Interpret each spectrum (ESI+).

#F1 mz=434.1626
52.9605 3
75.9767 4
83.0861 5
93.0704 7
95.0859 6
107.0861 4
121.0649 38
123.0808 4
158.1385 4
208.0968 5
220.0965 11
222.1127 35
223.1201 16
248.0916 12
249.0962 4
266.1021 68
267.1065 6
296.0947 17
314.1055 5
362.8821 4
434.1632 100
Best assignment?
Fragments with one fitting formula: 123.0808 C8H11O+, 121.0649 C8H9O+, 107.0861 C8H11+, 95.0859 C7H11+, 93.0704 C7H9+, 83.0861 C6H11+. Tentative formulas, best first: C22H28NO6S+ (81% of fragment height). Observed at 3.4 min.

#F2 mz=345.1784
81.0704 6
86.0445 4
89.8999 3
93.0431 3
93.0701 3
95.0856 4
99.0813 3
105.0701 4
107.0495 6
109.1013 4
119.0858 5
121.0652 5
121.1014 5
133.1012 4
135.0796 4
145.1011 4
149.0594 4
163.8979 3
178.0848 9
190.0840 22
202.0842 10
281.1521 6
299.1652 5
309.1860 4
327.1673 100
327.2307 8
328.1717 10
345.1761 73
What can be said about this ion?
Fragments with one fitting formula: 121.0652 C8H9O+, 107.0495 C7H7O+, 81.0704 C6H9+. Tentative formulas, best first: C17H26N2NaO4+ (75% of fragment height). Observed at 3.4 min.

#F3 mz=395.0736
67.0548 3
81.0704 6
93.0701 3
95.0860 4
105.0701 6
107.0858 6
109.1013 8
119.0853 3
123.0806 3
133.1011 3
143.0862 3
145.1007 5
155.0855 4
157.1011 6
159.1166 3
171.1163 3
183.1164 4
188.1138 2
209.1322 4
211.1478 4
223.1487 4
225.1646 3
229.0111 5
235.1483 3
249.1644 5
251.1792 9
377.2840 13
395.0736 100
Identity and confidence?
Best ion formula, uncertain: C19H16NaO8+. Observed at 3.4 min.

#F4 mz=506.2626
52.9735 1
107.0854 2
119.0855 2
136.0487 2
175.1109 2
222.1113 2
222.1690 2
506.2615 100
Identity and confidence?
[M+Na]+ of C27H37N3O5; best candidate, uncertain: CC(=O)NCCCCN(CCCNC(=O)CCc1ccc(O)cc1)C(=O)CCc1ccc(O)cc1. Another ion of the same compound would help confirm this. Confidence 0.60. Observed at 3.4 min.
Fragment ions: m/z 506.2615 precursor | m/z 222.1113 C10H17NNaO3+ | m/z 175.1109 C10H13N3+• | m/z 136.0487 C4H7N3NaO+ | m/z 119.0855 C9H11+ | m/z 107.0854 C8H11+

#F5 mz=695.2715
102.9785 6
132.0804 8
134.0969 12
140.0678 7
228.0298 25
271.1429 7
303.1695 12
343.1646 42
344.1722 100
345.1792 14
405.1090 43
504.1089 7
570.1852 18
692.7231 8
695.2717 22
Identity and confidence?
Fragments with one fitting formula: 134.0969 C9H12N+, 132.0804 C9H10N+. Observed at 3.4 min.

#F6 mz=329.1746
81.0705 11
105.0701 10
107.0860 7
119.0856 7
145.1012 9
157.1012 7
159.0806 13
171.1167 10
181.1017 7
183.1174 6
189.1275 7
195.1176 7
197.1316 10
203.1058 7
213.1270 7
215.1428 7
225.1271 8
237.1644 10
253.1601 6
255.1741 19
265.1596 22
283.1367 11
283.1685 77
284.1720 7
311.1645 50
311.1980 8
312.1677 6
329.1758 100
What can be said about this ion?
Likely formula C20H24O4 ([M+H]+, ion C20H25O4+). Confidence 0.78. Observed at 3.4 min.
Fragment ions: m/z 329.1758 precursor | m/z 311.1645 C20H23O3+ (loss of H2O) | m/z 265.1596 C19H21O+ (loss of CH2O2 + H2O) | m/z 255.1741 C18H23O+ (loss of C2H2O3) | m/z 253.1601 C18H21O+ (loss of C2H4O3) | m/z 237.1644 C18H21+ (loss of C2H4O4) | m/z 225.1271 C16H17O+ | m/z 215.1428 C15H19O+ | m/z 213.1270 C15H17O+ | m/z 195.1176 C15H15+ | m/z 189.1275 C13H17O+ | m/z 183.1174 C14H15+ | m/z 181.1017 C14H13+ | m/z 171.1167 C13H15+ | m/z 159.0806 C11H11O+ | m/z 157.1012 C12H13+ | m/z 145.1012 C11H13+ | m/z 119.0856 C9H11+ | m/z 107.0860 C8H11+ | m/z 105.0701 C8H9+ | m/z 81.0705 C6H9+

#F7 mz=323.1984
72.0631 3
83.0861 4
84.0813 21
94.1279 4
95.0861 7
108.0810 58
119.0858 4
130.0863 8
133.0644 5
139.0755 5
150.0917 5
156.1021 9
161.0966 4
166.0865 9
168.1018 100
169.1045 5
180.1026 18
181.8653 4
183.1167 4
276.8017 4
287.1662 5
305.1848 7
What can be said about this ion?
Fragments with one fitting formula: 156.1021 C8H14NO2+, 130.0863 C6H12NO2+, 108.0810 C7H10N+, 95.0861 C7H11+, 84.0813 C5H10N+. Possible markers: 84.0813 (lysine or pipecolate immonium). Observed at 3.4 min.

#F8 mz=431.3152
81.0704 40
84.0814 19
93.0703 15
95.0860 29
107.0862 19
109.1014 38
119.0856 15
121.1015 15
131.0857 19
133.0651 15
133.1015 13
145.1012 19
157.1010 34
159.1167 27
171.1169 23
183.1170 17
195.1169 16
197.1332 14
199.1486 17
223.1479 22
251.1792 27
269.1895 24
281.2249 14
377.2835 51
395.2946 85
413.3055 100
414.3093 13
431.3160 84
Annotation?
Losses from the precursor: H2O to 413.3055, 2 H2O to 395.2946, 3 H2O to 377.2835. Fragments with one fitting formula: 171.1169 C13H15+, 159.1167 C12H15+, 157.1010 C12H13+, 145.1012 C11H13+, 133.1015 C10H13+, 131.0857 C10H11+, 121.1015 C9H13+, 119.0856 C9H11+, 109.1014 C8H13+, 107.0862 C8H11+, 95.0860 C7H11+, 93.0703 C7H9+, 84.0814 C5H10N+, 81.0704 C6H9+. Possible markers: 84.0814 (lysine or pipecolate immonium). Observed at 3.4 min.

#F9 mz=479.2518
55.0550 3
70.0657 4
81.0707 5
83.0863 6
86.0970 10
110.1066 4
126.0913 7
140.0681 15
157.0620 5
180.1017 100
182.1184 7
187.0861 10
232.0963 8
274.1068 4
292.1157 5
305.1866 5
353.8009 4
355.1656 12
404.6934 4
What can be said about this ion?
Fragments with one fitting formula: 126.0913 C7H12NO+, 86.0970 C5H12N+, 83.0863 C6H11+. Observed at 3.5 min.

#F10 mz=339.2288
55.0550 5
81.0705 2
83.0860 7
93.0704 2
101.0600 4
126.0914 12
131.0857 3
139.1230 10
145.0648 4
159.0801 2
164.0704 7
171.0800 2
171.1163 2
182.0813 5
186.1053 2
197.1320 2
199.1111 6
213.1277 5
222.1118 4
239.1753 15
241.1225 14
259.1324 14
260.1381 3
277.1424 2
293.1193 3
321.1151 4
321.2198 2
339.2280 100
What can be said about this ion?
Losses from the precursor: H2O to 321.2198. Fragments with one fitting formula: 139.1230 C8H15N2+, 131.0857 C10H11+, 126.0914 C7H12NO+, 101.0600 C5H9O2+, 93.0704 C7H9+, 83.0860 C6H11+, 81.0705 C6H9+. Tentative formulas, best first: C18H31N2O4+ (57% of fragment height). Observed at 3.5 min.

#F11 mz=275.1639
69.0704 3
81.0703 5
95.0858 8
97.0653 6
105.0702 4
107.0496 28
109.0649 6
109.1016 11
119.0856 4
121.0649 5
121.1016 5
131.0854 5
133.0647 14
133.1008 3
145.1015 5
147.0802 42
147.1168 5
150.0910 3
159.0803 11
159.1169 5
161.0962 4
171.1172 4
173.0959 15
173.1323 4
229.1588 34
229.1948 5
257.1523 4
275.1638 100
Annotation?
Tentatively Podocarpic acid, CC1(C(=O)O)CCCC2(C)c3cc(O)ccc3CCC12 or a related isomer (C17H22O3, [M+H]+). Confidence 0.51. Observed at 3.5 min.
Ranked candidates for C17H22O3 [M+H]+: Podocarpic acid, CC1(C(=O)O)CCCC2(C)c3cc(O)ccc3CCC12 33% | 13-Hydroxy-8,11,13-podocarpatrien-18-oic acid, CC1(C(=O)O)CCCC2(C)c3ccc(O)cc3CCC12 16% | none of these 51%
Fragment ions: m/z 275.1638 precursor | m/z 229.1588 C16H21O+ (loss of CH2O2) | m/z 173.1323 C13H17+ | m/z 173.0959 C12H13O+ | m/z 171.1172 C13H15+ | m/z 161.0962 C11H13O+ | m/z 159.1169 C12H15+ | m/z 159.0803 C11H11O+ | m/z 147.1168 C11H15+ | m/z 147.0802 C10H11O+ | m/z 145.1015 C11H13+ | m/z 133.1008 C10H13+ | m/z 133.0647 C9H9O+ | m/z 131.0854 C10H11+ | m/z 121.1016 C9H13+ | m/z 121.0649 C8H9O+ | m/z 119.0856 C9H11+ | m/z 109.1016 C8H13+ | m/z 109.0649 C7H9O+ | m/z 107.0496 C7H7O+ | m/z 105.0702 C8H9+ | m/z 97.0653 C6H9O+ | m/z 95.0858 C7H11+ | m/z 81.0703 C6H9+ | m/z 69.0704 C5H9+

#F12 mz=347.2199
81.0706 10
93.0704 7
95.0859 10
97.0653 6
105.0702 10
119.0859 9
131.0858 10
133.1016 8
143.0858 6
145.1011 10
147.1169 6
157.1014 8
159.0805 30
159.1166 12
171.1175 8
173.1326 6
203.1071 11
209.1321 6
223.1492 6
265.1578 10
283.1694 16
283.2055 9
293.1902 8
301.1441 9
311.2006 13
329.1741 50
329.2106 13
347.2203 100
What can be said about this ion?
Best ion formula, uncertain: C21H31O4+. This scan alone may not settle the call. Confidence 0.86. Observed at 3.5 min.
Ranked candidates for C21H32O5 [M+H-H2O]+: Tetrahydrocortisone, CC12CCC(O)CC1CCC1C2C(=O)CC2(C)C1CCC2(O)C(=O)CO 13% | none of these 87%
Fragment ions: m/z 347.2203 precursor | m/z 329.2106 C21H29O3+ (loss of H2O) | m/z 311.2006 C21H27O2+ (loss of 2 H2O) | m/z 293.1902 C21H25O+ (loss of 3 H2O) | m/z 283.2055 C20H27O+ (loss of CH2O2 + H2O) | m/z 283.1694 C19H23O2+ (loss of C2H8O2) | m/z 203.1071 C13H15O2+ | m/z 173.1326 C13H17+ | m/z 171.1175 C13H15+ | m/z 159.1166 C12H15+ | m/z 159.0805 C11H11O+ | m/z 157.1014 C12H13+ | m/z 147.1169 C11H15+ | m/z 145.1011 C11H13+ | m/z 143.0858 C11H11+ | m/z 133.1016 C10H13+ | m/z 131.0858 C10H11+ | m/z 119.0859 C9H11+ | m/z 105.0702 C8H9+ | m/z 97.0653 C6H9O+ | m/z 95.0859 C7H11+ | m/z 93.0704 C7H9+ | m/z 81.0706 C6H9+

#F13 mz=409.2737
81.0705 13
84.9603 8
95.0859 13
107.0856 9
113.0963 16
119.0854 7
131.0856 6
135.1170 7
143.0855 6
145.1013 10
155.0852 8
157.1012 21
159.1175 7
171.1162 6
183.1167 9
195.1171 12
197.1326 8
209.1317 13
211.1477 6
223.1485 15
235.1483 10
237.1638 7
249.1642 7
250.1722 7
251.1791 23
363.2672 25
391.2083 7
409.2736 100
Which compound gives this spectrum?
The ion is C27H37O3+. Confidence 0.98. Observed at 3.5 min.
Fragment ions: m/z 409.2736 precursor | m/z 251.1791 C19H23+ | m/z 250.1722 C19H22+• | m/z 249.1642 C19H21+ | m/z 237.1638 C18H21+ | m/z 235.1483 C18H19+ | m/z 223.1485 C17H19+ | m/z 211.1477 C16H19+ | m/z 197.1326 C15H17+ | m/z 195.1171 C15H15+ | m/z 183.1167 C14H15+ | m/z 171.1162 C13H15+ | m/z 159.1175 C12H15+ | m/z 157.1012 C12H13+ | m/z 155.0852 C12H11+ | m/z 145.1013 C11H13+ | m/z 143.0855 C11H11+ | m/z 135.1170 C10H15+ | m/z 131.0856 C10H11+ | m/z 119.0854 C9H11+ | m/z 113.0963 C7H13O+ | m/z 107.0856 C8H11+ | m/z 95.0859 C7H11+ | m/z 81.0705 C6H9+

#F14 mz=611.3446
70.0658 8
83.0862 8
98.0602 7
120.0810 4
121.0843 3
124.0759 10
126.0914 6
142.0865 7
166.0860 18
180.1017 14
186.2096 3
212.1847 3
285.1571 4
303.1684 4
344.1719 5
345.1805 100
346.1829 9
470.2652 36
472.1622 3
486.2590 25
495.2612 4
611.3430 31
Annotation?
Likely formula C33H46N4O7 ([M+H]+, ion C33H47N4O7+). Class: Tetrapyrroles and derivatives. Confidence 0.87. Observed at 3.5 min.
Ranked candidates for C33H46N4O7 [M+H]+: CCC1C(C=C2NC(Cc3[nH]c(CC4NC(=O)C(C(C)O)=C4C)c(C)c3CCC(=O)O)=C(CCC(=O)O)C2C)NC(=O)C1C 9% | CCC1C(CC2=NC(Cc3[nH]c(CC4NC(=O)C(CCO)=C4C)c(C)c3CCC(=O)O)C(CCC(=O)O)=C2C)NC(=O)C1C (in silico) 7% | CCC1=C(C)C(Cc2[nH]c(Cc3[nH]c(CC4NC(=O)C(C)C4CCO)c(C)c3CCC(=O)O)c(CCC(=O)O)c2C)NC1=O (in silico) 4% | none of these 80%
Fragment ions: m/z 611.3430 precursor | m/z 486.2590 C26H36N3O6+ | m/z 470.2652 C26H36N3O5+ | m/z 345.1805 C19H25N2O4+ | m/z 344.1719 C16H26NO7+ | m/z 285.1571 C12H21N4O4+ | m/z 180.1017 C10H14NO2+ | m/z 166.0860 C9H12NO2+ | m/z 142.0865 C7H12NO2+ | m/z 126.0914 C7H12NO+ | m/z 124.0759 C7H10NO+ | m/z 120.0810 C8H10N+ | m/z 98.0602 C5H8NO+ | m/z 83.0862 C6H11+ | m/z 70.0658 C4H8N+

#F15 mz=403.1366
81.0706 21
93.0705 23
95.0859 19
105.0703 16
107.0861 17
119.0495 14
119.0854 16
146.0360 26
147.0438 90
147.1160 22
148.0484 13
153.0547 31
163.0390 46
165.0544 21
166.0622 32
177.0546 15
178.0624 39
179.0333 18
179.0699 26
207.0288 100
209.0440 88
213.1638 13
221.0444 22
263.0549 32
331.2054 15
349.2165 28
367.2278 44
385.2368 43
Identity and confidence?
Fragments with one fitting formula: 153.0547 C8H9O3+, 119.0854 C9H11+, 107.0861 C8H11+, 105.0703 C8H9+, 95.0859 C7H11+, 93.0705 C7H9+, 81.0706 C6H9+. Tentative formulas, best first: C19H24NaO8+ (77% of fragment height). Observed at 3.5 min.

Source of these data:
Sample origin: Rattus norvegicus
Mass spectrometer: Q Exactive
Study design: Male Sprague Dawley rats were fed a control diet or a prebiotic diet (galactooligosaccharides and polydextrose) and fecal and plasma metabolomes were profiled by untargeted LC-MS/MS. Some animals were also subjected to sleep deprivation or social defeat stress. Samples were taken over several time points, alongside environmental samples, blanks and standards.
Run details: extract: methanol-water methanol-water (1:1); latitude and longitude as deposited: 42.06 N, 87.67 W; method: C18 reverse phase, positive mode, Q Exactive; material: feces; time: time point 2; treatment: prebiotic diet (GOS and polydextrose); strain: Sprague Dawley
Data set: ONR Primary - Stool and Plasma
